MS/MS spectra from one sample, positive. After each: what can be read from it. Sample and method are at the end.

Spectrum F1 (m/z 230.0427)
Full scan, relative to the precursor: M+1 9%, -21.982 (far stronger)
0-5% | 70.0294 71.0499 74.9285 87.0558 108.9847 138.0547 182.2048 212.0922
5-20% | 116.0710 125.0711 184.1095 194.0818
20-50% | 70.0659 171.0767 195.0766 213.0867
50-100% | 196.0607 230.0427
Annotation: Ion formula C10H9NNaO4+; adduct and structure open. Another ion of the same compound would help confirm this. Elutes at 475 s.

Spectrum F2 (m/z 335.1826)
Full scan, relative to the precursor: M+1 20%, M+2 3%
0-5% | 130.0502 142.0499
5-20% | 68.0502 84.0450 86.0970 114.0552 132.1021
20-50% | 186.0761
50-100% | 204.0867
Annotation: By mass alone: 132.1021 C6H14NO2+, 86.0970 C5H12N+, 84.0450 C4H6NO+. Possible markers: 84.0450 (glutamate or glutamine fragment). Formula candidates: C14H27N2O7+ (98% of fragment height). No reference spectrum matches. Elutes at 475 s.

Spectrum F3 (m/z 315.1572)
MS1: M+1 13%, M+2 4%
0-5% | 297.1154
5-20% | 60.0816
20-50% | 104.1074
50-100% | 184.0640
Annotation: By mass alone: 104.1074 C5H14NO+. Possible markers: 104.1074 (choline). No formula scored well. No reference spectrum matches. Elutes at 478 s.

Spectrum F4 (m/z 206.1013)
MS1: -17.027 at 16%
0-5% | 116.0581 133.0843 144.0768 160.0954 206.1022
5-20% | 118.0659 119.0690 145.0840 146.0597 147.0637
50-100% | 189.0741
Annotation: Precursor loses NH3 to 189.0741. Ion formula C11H13N2O2+; adduct and structure open. What was isolated is the M+1 isotope of that ion. Elutes at 491 s.

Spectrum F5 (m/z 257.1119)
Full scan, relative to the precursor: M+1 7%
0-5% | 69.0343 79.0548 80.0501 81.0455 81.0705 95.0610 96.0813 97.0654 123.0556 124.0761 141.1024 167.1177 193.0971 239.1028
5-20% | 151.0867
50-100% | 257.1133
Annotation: Precursor loses CH2O2 + H2O to 193.0971. Tentative composition C11H17N2O5+. Elutes at 497 s.

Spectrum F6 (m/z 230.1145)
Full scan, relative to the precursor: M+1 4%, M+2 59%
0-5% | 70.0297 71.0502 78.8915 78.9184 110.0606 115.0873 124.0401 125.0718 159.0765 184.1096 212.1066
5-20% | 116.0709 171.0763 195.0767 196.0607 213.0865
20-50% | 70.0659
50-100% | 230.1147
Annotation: Precursor loses H2O + NH3 to 195.0767, CH2O2 to 184.1096. Fragment formulas: 213.0865 C9H13N2O4+, 195.0767 C9H11N2O3+, 171.0763 C7H11N2O3+, 125.0718 C6H9N2O+, 116.0709 C5H10NO2+, 70.0659 C4H8N+. Tentatively asparagylproline, NC(=O)CC(N)C(=O)N1CCCC1C(=O)O or a related isomer (C9H15N3O4, [M+H]+). Class: Carboxylic acids and derivatives. Elutes at 500 s.
Chance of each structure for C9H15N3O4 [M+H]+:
- asparagylproline, NC(=O)CC(N)C(=O)N1CCCC1C(=O)O: 55%
- something else: 45%

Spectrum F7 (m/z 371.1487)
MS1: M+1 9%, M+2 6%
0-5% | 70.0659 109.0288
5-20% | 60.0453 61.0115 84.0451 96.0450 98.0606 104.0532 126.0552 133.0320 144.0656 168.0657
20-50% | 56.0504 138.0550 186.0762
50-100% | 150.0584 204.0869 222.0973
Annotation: Formula candidates: C13H27N2O8S+ (85% of fragment height). If C13H27N2O8S+: fragments: 222.0973 C8H16NO6+, 204.0869 C8H14NO5+, 150.0584 C5H12NO2S+. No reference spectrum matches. Elutes at 503 s.

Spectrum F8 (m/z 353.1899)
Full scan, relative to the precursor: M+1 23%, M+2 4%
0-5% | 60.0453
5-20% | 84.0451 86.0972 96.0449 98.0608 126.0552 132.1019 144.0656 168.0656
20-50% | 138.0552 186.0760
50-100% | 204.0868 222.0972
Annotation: By mass alone: 138.0552 C7H8NO2+, 132.1019 C6H14NO2+, 86.0972 C5H12N+. Possible markers: 86.0972 (leucine or isoleucine immonium). No formula scored well. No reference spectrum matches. Elutes at 506 s.

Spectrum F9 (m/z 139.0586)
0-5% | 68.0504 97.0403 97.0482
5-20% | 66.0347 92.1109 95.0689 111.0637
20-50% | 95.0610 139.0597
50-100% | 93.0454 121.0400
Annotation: Tentative composition C7H8NO2+. What was isolated is the M+1 isotope of that ion. The spectrum may be mixed. Elutes at 508 s.

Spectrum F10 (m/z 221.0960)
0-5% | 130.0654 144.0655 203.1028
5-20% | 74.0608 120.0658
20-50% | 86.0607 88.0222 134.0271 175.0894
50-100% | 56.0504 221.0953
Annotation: By mass alone: 120.0658 C4H10NO3+, 86.0607 C4H8NO+, 74.0608 C3H8NO+. No formula scored well. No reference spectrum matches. Elutes at 509 s.

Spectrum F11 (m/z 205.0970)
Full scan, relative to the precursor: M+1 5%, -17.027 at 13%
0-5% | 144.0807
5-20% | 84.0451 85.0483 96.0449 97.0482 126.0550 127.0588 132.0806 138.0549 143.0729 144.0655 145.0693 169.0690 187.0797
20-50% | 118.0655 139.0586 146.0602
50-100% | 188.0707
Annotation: Precursor loses NH3 to 188.0707. Assigned ions: 188.0707 C11H10NO2+, 146.0602 C9H8NO+. Tentatively Tryptophan, NC(Cc1c[nH]c2ccccc12)C(=O)O or a related isomer (C11H12N2O2, [M+H]+). Elutes at 516 s.
Chance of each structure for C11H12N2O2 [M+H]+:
- Tryptophan, NC(Cc1c[nH]c2ccccc12)C(=O)O: 49%
- something else: 51%

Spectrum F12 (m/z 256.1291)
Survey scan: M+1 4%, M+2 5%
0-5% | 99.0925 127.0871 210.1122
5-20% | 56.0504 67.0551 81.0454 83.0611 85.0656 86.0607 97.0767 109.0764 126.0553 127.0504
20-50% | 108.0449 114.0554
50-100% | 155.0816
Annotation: Formula candidates: C11H18N3O4+ (85% of fragment height). The first would be C11H17N3O4 as [M+H]+. If C11H18N3O4+: peaks explained: 155.0816 C7H11N2O2+, 114.0554 C5H8NO2+, 108.0449 C6H6NO+, 83.0611 C4H7N2+. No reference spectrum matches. Elutes at 519 s.

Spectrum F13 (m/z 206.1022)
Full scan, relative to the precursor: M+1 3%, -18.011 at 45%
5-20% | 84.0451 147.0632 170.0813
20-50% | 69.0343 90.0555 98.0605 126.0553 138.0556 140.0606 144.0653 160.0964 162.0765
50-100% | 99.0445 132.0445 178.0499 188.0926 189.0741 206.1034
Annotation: Precursor loses H2O to 188.0926, 2 H2O to 170.0813, CH2O2 to 160.0964. Main product ions: 188.0926 C8H14NO4+, 162.0765 C6H12NO4+, 160.0964 C7H14NO3+, 138.0556 C7H8NO2+, 99.0445 C5H7O2+, 90.0555 C3H8NO2+. Likely formula C8H15NO5 ([M+H]+, ion C8H16NO5+). Elutes at 527 s.

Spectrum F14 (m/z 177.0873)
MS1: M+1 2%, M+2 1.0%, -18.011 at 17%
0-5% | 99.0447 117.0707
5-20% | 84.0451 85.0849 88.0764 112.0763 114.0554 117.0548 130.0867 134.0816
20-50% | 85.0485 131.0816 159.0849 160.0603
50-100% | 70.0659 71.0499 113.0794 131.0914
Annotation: Precursor loses NH3 to 160.0603, HNCO to 134.0816, CH2O2 to 131.0816. By mass alone: 131.0816 C5H11N2O2+, 71.0499 C4H7O+, 70.0659 C4H8N+. Possible markers: 70.0659 (proline immonium). No formula scored well. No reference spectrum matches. Elutes at 529 s.

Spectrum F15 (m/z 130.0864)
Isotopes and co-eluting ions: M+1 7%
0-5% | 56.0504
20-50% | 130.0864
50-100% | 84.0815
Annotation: Precursor loses CH2O2 to 84.0815. Tentatively Pipecolic acid, O=C(O)C1CCCCN1 (C6H11NO2, [M+H]+). Class: Carboxylic acids and derivatives. Elutes at 541 s.
Chance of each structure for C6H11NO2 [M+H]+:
- Pipecolic acid, O=C(O)C1CCCCN1: 67%
- something else: 33%

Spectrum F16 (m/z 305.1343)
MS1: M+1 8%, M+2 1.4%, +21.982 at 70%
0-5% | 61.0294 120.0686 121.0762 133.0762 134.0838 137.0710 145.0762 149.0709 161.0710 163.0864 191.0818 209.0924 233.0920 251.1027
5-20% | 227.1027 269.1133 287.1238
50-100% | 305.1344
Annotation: Precursor loses H2O to 287.1238, 2 H2O to 269.1133, 3 H2O to 251.1027. Peaks explained: 287.1238 C12H19N2O6+, 269.1133 C12H17N2O5+, 227.1027 C10H15N2O4+. [M+H]+ of C12H20N2O7; probably Deoxyfructosazine, OCC(O)C(O)Cc1cnc(C(O)C(O)C(O)CO)cn1 or a near isomer. Class: Diazines. Elutes at 567 s.
Chance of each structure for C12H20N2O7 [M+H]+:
- Deoxyfructosazine, OCC(O)C(O)Cc1cnc(C(O)C(O)C(O)CO)cn1: 21%
- OCC(O)C(O)Cc1cncc(C(O)C(O)C(O)CO)n1: 14%
- something else: 65%

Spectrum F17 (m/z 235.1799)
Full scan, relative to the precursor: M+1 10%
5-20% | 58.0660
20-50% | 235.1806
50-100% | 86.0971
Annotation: Fragment formulas: 86.0971 C5H12N+, 58.0660 C3H8N+. Likely formula C14H22N2O ([M+H]+, ion C14H23N2O+). Elutes at 568 s.

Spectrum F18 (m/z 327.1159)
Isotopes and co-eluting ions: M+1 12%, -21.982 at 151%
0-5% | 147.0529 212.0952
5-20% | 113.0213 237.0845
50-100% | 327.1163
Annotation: Precursor loses C6H12O6 to 147.0529. [M+Na]+ of C12H20N2O7; probably Deoxyfructosazine, OCC(O)C(O)Cc1cnc(C(O)C(O)C(O)CO)cn1 or a near isomer. Class: Diazines. Another ion of the same compound would help confirm this. Elutes at 570 s.

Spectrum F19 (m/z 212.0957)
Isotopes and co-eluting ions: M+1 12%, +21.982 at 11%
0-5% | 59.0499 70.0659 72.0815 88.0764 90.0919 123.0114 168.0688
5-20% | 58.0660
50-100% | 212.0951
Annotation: Fragment formulas: 168.0688 C5H14NO3S+, 123.0114 C3H7O3S+, 90.0919 C4H12NO+, 88.0764 C4H10NO+, 72.0815 C4H10N+, 58.0660 C3H8N+. Ion formula C7H18NO4S+; adduct and structure open. Class: Organic sulfonic acids and derivatives. Elutes at 572 s.
Chance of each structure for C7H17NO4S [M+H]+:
- C[N+](C)(CCO)CCCS(=O)(=O)[O-]: 30%
- something else: 70%

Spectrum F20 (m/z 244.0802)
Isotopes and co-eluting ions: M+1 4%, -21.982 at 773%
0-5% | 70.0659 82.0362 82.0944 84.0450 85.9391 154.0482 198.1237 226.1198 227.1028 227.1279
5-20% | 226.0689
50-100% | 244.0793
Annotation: Precursor loses H2O to 226.0689. Likely formula C8H15NO6 ([M+Na]+, ion C8H15NNaO6+). Another ion of the same compound would help confirm this. Elutes at 573 s.

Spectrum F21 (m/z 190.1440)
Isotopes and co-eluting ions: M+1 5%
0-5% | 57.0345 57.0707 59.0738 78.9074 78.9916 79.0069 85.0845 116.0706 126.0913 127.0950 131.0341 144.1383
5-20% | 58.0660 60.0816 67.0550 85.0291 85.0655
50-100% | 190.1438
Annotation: Precursor loses CH2O2 to 144.1383. Main product ions: 85.0655 C5H9O+, 85.0291 C4H5O2+, 60.0816 C3H10N+. Likely formula C9H19NO3 ([M+H]+, ion C9H20NO3+). Elutes at 588 s.

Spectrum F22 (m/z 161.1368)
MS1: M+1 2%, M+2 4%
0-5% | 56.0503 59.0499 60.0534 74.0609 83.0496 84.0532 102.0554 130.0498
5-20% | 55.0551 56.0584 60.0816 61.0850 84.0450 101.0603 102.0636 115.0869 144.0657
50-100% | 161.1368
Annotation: Precursor loses C3H9N to 102.0636. Ion formula C8H18NO2+; adduct and structure open. What was isolated is the M+1 isotope of that ion. Elutes at 589 s.

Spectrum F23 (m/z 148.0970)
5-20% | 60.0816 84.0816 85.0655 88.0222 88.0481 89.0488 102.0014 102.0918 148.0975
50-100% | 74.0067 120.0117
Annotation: Assigned ions: 102.0918 C5H12NO+, 85.0655 C5H9O+, 84.0816 C5H10N+, 60.0816 C3H10N+. Ion formula C6H14NO3+; adduct and structure open. Some main peaks are unassigned, so the spectrum may be mixed. The spectrum may be mixed. Elutes at 592 s.

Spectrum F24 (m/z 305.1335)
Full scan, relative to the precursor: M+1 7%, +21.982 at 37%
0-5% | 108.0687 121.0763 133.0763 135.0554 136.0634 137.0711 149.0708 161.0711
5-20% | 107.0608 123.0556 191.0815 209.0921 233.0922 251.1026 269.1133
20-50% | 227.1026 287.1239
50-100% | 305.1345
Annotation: Precursor loses H2O to 287.1239, 2 H2O to 269.1133, 3 H2O to 251.1026. Main product ions: 287.1239 C12H19N2O6+, 227.1026 C10H15N2O4+. [M+H]+ of C12H20N2O7; probably Deoxyfructosazine, OCC(O)C(O)Cc1cnc(C(O)C(O)C(O)CO)cn1 or a near isomer. Class: Diazines. Elutes at 594 s.
Chance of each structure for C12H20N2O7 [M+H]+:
- Deoxyfructosazine, OCC(O)C(O)Cc1cnc(C(O)C(O)C(O)CO)cn1: 21%
- OCC(O)C(O)Cc1cncc(C(O)C(O)C(O)CO)n1: 14%
- something else: 65%

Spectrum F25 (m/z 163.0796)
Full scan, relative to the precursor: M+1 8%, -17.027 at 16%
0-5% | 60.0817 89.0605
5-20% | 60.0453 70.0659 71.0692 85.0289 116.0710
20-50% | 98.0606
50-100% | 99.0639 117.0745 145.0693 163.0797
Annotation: Precursor loses H2O to 145.0693, CH2O2 to 117.0745, CH2O2 + H2O to 99.0639. No formula scored well. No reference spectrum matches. Elutes at 599 s.

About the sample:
Source: Homo sapiens
Mass spectrometer: Thermo Q Exactive HF hybrid Orbitrap
Material: feces
Clinical group: peanut allergic
Sample metadata: allergic infant: Allergic 8 yrs; chromatography: HILIC; SeQuant ZIC-pHILIC (150 x 2.1 mm,5um)
Study: Stool global metabolite levels in peanut allergy (Part 2)
Repository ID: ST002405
